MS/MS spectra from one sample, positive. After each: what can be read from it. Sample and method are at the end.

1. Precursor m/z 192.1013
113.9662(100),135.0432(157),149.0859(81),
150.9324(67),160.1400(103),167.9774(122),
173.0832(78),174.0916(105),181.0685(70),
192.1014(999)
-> Ion formula probably C11H14NO2+. A better scan would help confirm this. tR 121 s.

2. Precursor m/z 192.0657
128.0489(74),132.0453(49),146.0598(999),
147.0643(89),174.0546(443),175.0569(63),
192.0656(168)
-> [M+H]+ of C10H9NO3, probably (2-oxo-2,3-dihydro-1H-indol-3-yl)acetic acid, O=C(O)CC1C(O)=Nc2ccccc21. Class: Indoles and derivatives. Confidence 0.78. tR 127 s.
Structure candidates for C10H9NO3 [M+H]+, most likely first: (2-oxo-2,3-dihydro-1H-indol-3-yl)acetic acid, O=C(O)CC1C(O)=Nc2ccccc21 (78%); 4-hydroxy-1,2-dihydroquinoline-2-carboxylic acid, O=C(O)C1C=C(O)c2ccccc2N1 (3%); none of these (19%)
Peak assignments: 192.0656: C10H10NO3+ (precursor); 174.0546: C10H8NO2+ (H2O lost); 146.0598: C9H8NO+ (CH2O2 lost); 132.0453: C8H6NO+ (piece *C1C(O)=Nc2ccccc21); 128.0489: C9H6N+ (CH2O2 + H2O lost)

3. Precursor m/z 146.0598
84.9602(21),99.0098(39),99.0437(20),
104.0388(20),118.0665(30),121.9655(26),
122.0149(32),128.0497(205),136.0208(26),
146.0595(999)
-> Ion formula probably C9H8NO+. A better scan would help confirm this. Confidence 0.70. tR 128 s.
Peak assignments: 146.0595: C9H8NO+ (precursor); 128.0497: C9H6N+ (H2O lost); 118.0665: C8H8N+ (CO lost)

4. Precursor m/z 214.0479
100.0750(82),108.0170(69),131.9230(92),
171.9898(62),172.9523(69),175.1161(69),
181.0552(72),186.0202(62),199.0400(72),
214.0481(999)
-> Ion formula probably C10H9NNaO3+. Another ion of the same compound would help confirm this. tR 128 s.

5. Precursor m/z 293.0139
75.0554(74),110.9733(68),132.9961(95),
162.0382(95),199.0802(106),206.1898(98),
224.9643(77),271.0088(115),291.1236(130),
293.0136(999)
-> Ion formula probably C9H10N4NaO2S2+. A better scan would help confirm this. tR 131 s.

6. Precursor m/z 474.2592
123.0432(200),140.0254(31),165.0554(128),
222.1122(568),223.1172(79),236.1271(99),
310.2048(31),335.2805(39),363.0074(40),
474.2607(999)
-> Tentatively Di-dihydrocaffeoyl spermidine, O=C(CCc1ccc(O)c(O)c1)NCCCCNCCCNC(=O)CCc1ccc(O)c(O)c1 or a related isomer (C25H35N3O6, [M+H]+). Confidence 0.58. tR 131 s.
Structure candidates for C25H35N3O6 [M+H]+, most likely first: Di-dihydrocaffeoyl spermidine, O=C(CCc1ccc(O)c(O)c1)NCCCCNCCCNC(=O)CCc1ccc(O)c(O)c1 (44%); NCCCCN(CCCNC(=O)CCc1ccc(O)c(O)c1)C(=O)CCc1ccc(O)c(O)c1 (5%); none of these (51%)
Peak assignments: 474.2607: C25H36N3O6+ (precursor); 236.1271: C13H18NO3+; 222.1122: C12H16NO3+; 165.0554: C9H9O3+; 123.0432: C7H7O2+

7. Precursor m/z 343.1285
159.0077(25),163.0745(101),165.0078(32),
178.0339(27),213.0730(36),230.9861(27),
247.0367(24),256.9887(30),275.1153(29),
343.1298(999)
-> Ion formula probably C18H19N2O5+. A better scan would help confirm this. tR 135 s.

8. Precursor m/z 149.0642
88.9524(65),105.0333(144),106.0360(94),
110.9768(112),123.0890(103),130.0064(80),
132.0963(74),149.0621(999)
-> Ion formula probably C6H13O2S+. A better scan would help confirm this. tR 136 s.

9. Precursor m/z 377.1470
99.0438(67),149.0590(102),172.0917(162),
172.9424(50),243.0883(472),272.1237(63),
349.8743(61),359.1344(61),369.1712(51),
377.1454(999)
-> [M+H]+ of C17H20N4O6; best candidate, uncertain: Riboflavin, Cc1cc2nc3c(=O)[nH]c(=O)nc-3n(CC(O)C(O)C(O)CO)c2cc1C. Confidence 0.56. tR 136 s.
Structure candidates for C17H20N4O6 [M+H]+, most likely first: Riboflavin, Cc1cc2nc3c(=O)[nH]c(=O)nc-3n(CC(O)C(O)C(O)CO)c2cc1C (56%); Cc1ccc2c(nc3c(=O)[nH]c(=O)nc-3n2CC(O)C(O)C(O)CO)c1C (9%); none of these (35%)
Peak assignments: 377.1454: C17H21N4O6+ (precursor); 359.1344: C17H19N4O5+ (H2O lost); 272.1237: C11H18N3O5+; 149.0590: C9H9O2+; 99.0438: C5H7O2+

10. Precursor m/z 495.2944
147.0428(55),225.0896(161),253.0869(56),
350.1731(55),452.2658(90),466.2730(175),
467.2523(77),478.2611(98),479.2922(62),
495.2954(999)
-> Ion formula probably C28H39N4O4+. A better scan would help confirm this. tR 137 s.

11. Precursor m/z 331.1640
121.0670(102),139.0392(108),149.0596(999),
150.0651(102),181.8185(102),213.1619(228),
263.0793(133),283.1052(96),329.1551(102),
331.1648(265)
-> Ion C18H23N2O4+, likely [M+H]+ of C18H22N2O4; structure open. A better scan would help confirm this. Confidence 0.74. tR 138 s.
Peak assignments: 331.1648: C18H23N2O4+ (precursor); 283.1052: C16H15N2O3+ (C2H8O lost); 149.0596: C9H9O2+; 139.0392: C7H7O3+

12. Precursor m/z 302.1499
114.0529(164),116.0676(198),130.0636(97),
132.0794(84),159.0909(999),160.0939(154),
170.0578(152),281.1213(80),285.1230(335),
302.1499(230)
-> Tentatively trp-pro, NC(Cc1c[nH]c2ccccc12)C(=O)N1CCCC1C(=O)O or a related isomer (C16H19N3O3, [M+H]+). Class: Carboxylic acids and derivatives. Confidence 0.50. tR 140 s.
Structure candidates for C16H19N3O3 [M+H]+, most likely first: trp-pro, NC(Cc1c[nH]c2ccccc12)C(=O)N1CCCC1C(=O)O (50%); NC(Cc1cc2ccccc2[nH]1)C(=O)N1CCCC1C(=O)O (7%); none of these (43%)
Peak assignments: 302.1499: C16H20N3O3+ (precursor); 285.1230: C16H17N2O3+ (NH3 lost); 170.0578: C6H8N3O3+; 159.0909: C10H11N2+; 132.0794: C9H10N+; 130.0636: C9H8N+

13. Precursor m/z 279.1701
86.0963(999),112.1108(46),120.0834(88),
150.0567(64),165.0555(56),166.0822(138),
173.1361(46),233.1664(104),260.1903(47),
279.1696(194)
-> Ion C15H23N2O3+, likely [M+H]+ of C15H22N2O3; structure open. Confidence 0.80. tR 143 s.
Structure candidates for C15H22N2O3 [M+H]+, most likely first: H-Leu-Phe-OH, CC(C)CC(N)C(=O)NC(Cc1ccccc1)C(=O)O (14%); H-Ile-Phe, CCC(C)C(N)C(=O)NC(Cc1ccccc1)C(=O)O (6%); tolycaine, CCN(CC)CC(=O)Nc1c(C)cccc1C(=O)OC (3%); none of these (77%)
Peak assignments: 279.1696: C15H23N2O3+ (precursor); 233.1664: C14H21N2O+ (CH2O2 lost); 165.0555: C9H9O3+; 150.0567: C8H8NO2+; 112.1108: C7H14N+; 86.0963: C5H12N+

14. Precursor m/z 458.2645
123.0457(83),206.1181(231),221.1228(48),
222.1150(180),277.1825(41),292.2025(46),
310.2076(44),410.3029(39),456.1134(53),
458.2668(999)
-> Ion C25H36N3O5+, likely [M+H]+ of C25H35N3O5; structure open. A better scan would help confirm this. Confidence 0.89. tR 144 s.
Structure candidates for C25H35N3O5 [M+H]+, most likely first: O=C(CCc1ccc(O)c(O)c1)NCCCCNCCCNC(=O)CCc1cccc(O)c1 (in silico) (13%); O=C(CCc1ccc(O)c(O)c1)NCCCCNCCCNC(=O)CCc1ccc(O)cc1 (in silico) (3%); none of these (84%)
Peak assignments: 458.2668: C25H36N3O5+ (precursor); 292.2025: C16H26N3O2+; 206.1181: C12H16NO2+; 123.0457: C7H7O2+

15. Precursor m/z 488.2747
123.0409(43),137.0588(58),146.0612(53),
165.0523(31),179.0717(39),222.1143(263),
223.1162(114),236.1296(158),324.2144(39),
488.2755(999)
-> Ion formula probably C26H38N3O6+. Confidence 0.61. tR 149 s.
Peak assignments: 488.2755: C26H38N3O6+ (precursor); 236.1296: C13H18NO3+; 222.1143: C12H16NO3+; 179.0717: C10H11O3+; 165.0523: C4H9N2O5+; 146.0612: C9H8NO+; 137.0588: C8H9O2+; 123.0409: C2H7N2O4+

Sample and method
Organism or sample type: Homo sapiens
Mass spectrometer: impact
This injection: extract: ethanol-water (9:1); time: day 6; method: C18 reverse phase, ESI positive, Maxis Impact HD; clinical group: healthy; material: feces
Study: Malawi Legume Study
Keywords: Stool, metabolomics
MassIVE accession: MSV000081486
